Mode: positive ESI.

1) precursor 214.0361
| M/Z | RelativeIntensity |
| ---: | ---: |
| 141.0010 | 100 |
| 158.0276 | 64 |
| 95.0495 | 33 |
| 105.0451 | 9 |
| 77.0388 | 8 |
By mass alone: 105.0451 C6H5N2+, 95.0495 C6H7O+, 77.0388 C6H5+. The spectrum may be mixed. Retention 18 s. Energy setting: 30.

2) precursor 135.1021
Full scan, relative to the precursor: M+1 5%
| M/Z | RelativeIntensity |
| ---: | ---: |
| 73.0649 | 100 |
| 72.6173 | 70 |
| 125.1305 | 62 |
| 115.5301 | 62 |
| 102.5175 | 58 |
Ion formula C6H15O3+; adduct and structure open. A better scan would help confirm this. Some main peaks are unassigned, so the spectrum may be mixed. Retention 19 s. Energy setting: 30.

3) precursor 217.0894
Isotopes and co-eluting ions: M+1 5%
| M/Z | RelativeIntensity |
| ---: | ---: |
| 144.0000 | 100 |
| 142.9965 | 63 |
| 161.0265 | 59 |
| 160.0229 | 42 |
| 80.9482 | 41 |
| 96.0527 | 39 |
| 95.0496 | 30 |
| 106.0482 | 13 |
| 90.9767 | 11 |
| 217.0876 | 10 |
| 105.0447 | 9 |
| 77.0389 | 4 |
Losses from the precursor: C4H8 to 161.0265. By mass alone: 95.0496 C6H7O+. Retention 20 s. Energy setting: 30.

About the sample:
Source: Homo sapiens
Acquired on: Thermo Q Exactive Plus Orbitrap
Study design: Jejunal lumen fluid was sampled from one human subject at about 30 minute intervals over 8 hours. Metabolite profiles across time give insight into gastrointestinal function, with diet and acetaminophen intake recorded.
Method: CSH, positive mode
Material: jejunum lumen supernatant
Time: time point 13
Sample metadata: factor: Time point 13
Study: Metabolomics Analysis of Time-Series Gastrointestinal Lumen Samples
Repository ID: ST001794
